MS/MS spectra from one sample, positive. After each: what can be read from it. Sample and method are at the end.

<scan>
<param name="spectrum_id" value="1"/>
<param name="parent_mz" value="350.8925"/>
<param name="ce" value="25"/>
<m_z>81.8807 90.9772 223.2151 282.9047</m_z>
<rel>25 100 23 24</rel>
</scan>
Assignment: Reads as inorganic or metal-containing ion. RT 15 s.

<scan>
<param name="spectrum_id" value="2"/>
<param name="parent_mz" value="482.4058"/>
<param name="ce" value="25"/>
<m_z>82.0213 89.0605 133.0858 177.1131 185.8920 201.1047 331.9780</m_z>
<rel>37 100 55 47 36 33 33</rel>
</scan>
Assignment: C25H56NO7+; most likely C25H52O7 as [M+NH4]+. No structure assigned. Class: Organooxygen compounds. This scan alone may not settle the call. RT 16 s.
Structure candidates for C25H52O7 [M+NH4]+, most likely first: 30% CCCCCCCCCCCCCOCCOCCOCCOCCOCCOCCO; 4% CCCCCCCCCCCC(C)OCCOCCOCCOCCOCCOCCO (in silico); 3% CC(C)CCCCCCCCCCOCCOCCOCCOCCOCCOCCO; 63% other

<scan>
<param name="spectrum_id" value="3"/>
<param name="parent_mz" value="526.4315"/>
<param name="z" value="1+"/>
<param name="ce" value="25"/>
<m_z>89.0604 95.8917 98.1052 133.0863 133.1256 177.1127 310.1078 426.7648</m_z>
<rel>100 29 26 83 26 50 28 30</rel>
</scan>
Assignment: Tentative composition C27H60NO8+. RT 17 s.
Structure candidates for C27H56O8 [M+NH4]+, most likely first: 11% CCCCCCCCCCCCCOCCOCCOCCOCCOCCOCCOCCO; 89% other

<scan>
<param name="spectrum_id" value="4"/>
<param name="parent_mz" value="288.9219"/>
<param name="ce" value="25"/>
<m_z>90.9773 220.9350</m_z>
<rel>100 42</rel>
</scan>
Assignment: Reads as inorganic or metal-containing ion. RT 18 s.

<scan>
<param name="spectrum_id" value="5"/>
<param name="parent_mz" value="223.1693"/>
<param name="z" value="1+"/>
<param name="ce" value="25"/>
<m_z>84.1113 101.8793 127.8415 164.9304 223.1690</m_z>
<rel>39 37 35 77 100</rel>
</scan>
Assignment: Composition C14H23O2+; not identified further. This scan alone may not settle the call. RT 18 s.

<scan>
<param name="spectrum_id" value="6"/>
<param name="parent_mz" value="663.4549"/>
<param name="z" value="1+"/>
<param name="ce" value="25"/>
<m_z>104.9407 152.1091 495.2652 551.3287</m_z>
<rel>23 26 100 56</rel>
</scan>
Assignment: Composition C42H64O4P+; not identified further. This scan alone may not settle the call. RT 18 s.

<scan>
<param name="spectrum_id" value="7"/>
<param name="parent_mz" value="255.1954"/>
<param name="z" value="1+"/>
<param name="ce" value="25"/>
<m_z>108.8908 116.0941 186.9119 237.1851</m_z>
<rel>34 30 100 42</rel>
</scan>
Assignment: Tentative composition C15H27O3+. Much of the strong signal is not assigned to this ion. The spectrum may be mixed. RT 19 s.

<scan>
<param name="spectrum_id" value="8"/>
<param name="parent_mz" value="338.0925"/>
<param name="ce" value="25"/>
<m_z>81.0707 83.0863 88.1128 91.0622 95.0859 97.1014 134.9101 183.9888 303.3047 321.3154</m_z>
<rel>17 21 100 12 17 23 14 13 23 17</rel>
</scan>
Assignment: By mass alone: 97.1014 C7H13+, 95.0859 C7H11+, 88.1128 C5H14N+, 83.0863 C6H11+, 81.0707 C6H9+. The spectrum may be mixed. RT 20 s.

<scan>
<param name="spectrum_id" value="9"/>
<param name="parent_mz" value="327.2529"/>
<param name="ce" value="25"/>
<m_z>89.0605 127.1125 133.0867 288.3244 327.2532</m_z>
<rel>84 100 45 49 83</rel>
<ion>"" "C8H15O+" "" "" "precursor"</ion>
</scan>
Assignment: Tentative composition C19H35O4+. RT 20 s.
Structure candidates for C19H34O4 [M+H]+, most likely first: 14% 2-O-prop-2-enyl 1-O-tetradecyl oxalate, C=CCOC(=O)C(=O)OCCCCCCCCCCCCCC; 86% other

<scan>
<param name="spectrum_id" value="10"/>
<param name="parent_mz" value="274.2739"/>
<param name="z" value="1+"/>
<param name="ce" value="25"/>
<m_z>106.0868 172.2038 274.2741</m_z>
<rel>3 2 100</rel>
<ion>"C4H12NO2+" "" "precursor"</ion>
</scan>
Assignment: Tentative composition C16H36NO2+. This scan alone may not settle the call. RT 21 s.
Structure candidates for C16H32O2 [M+NH4]+, most likely first: 28% Palmitic acid, CCCCCCCCCCCCCCCC(=O)O; 72% other

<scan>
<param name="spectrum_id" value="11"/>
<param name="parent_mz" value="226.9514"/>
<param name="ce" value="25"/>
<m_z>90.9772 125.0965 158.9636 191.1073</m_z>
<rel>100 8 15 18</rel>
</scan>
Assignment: Probably not a sample metabolite as such: salt cluster ion, C3HO4F3Na3+. RT 21 s.

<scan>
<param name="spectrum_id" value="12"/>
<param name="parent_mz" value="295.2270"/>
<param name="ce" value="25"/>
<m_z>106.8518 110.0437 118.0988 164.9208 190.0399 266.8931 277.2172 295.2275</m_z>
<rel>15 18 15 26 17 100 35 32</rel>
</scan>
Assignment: Tentative composition C18H31O3+. This scan alone may not settle the call. Much of the strong signal is not assigned to this ion. The spectrum may be mixed. RT 22 s.

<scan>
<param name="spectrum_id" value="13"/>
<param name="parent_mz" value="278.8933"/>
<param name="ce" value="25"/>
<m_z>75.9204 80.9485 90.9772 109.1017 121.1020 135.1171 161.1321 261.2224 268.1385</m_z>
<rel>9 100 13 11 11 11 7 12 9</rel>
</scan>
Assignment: Reads as inorganic or metal-containing ion. This scan alone may not settle the call. The spectrum may be mixed. RT 23 s.

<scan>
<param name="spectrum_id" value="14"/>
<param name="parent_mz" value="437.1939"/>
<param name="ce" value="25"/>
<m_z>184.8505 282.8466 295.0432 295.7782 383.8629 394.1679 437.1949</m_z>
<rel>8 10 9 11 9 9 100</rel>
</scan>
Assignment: Tentative composition C24H30NaO6+. This ion alone may not settle the call. RT 23 s.

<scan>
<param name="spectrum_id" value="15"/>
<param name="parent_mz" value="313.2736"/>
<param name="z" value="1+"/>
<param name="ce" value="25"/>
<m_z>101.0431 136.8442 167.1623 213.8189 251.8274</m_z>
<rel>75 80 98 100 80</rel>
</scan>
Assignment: Tentative composition C19H37O3+. This scan alone may not settle the call. Much of the strong signal is not assigned to this ion. The spectrum may be mixed. RT 23 s.

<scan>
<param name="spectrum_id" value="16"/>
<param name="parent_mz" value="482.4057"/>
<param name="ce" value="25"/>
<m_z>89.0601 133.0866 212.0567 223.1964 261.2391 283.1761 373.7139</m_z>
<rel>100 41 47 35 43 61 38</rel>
<ion>"" "" "" "" "" "C12H27O7+" ""</ion>
</scan>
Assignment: C25H56NO7+; most likely C25H52O7 as [M+NH4]+. No structure assigned. Class: Organooxygen compounds. This scan alone may not settle the call. RT 24 s.
Structure candidates for C25H52O7 [M+NH4]+, most likely first: 23% CCCCCCCCCCCCCOCCOCCOCCOCCOCCOCCO; 5% CCCCCCCCCCCC(C)OCCOCCOCCOCCOCCOCCO (in silico); 72% other

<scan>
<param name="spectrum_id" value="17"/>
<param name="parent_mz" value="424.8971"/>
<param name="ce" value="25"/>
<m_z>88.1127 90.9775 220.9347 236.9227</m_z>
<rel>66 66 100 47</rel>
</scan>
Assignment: Reads as inorganic or metal-containing ion. The spectrum may be mixed. RT 24 s.

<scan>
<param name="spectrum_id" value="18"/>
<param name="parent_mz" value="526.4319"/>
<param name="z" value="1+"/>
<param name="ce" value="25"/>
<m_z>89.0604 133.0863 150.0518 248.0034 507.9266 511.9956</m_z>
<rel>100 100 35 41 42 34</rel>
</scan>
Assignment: Tentative composition C27H60NO8+. This scan alone may not settle the call. RT 24 s.
Structure candidates for C27H56O8 [M+NH4]+, most likely first: 17% CCCCCCCCCCCCCOCCOCCOCCOCCOCCOCCOCCO; 83% other

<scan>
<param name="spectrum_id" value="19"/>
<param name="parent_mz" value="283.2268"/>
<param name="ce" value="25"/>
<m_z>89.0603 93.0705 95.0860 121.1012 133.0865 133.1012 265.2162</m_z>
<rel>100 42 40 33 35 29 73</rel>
<ion>"" "C7H9+" "C7H11+" "C9H13+" "" "C10H13+" ""</ion>
</scan>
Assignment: Tentative composition C17H31O3+. The spectrum may be mixed. RT 25 s.

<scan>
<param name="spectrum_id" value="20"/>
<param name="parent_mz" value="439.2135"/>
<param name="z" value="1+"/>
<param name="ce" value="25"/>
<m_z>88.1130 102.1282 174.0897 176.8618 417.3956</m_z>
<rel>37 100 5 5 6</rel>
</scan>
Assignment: By mass alone: 102.1282 C6H16N+, 88.1130 C5H14N+. RT 26 s.

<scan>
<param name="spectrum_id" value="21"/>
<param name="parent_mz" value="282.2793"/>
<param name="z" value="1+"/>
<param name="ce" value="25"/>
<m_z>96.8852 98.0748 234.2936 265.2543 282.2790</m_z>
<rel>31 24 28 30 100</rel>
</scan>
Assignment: Tentative composition C18H36NO+. RT 26 s.

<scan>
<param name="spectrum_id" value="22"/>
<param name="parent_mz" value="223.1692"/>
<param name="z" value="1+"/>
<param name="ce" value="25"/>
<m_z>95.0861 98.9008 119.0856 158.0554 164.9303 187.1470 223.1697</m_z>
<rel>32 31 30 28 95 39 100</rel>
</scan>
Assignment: Composition C14H23O2+; not identified further. This scan alone may not settle the call. RT 26 s.

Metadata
Organism or sample type: Homo sapiens
Acquired on: Thermo Q Exactive Orbitrap
Genotype: STBD1 knockdown (shSTBD1)
Strain: RCC4
Extract: methanol-chloroform lipid extraction
Material: renal cancer cells
Method: positive ion mode
Medium: DMEM with 10% fetal bovine serum
Study: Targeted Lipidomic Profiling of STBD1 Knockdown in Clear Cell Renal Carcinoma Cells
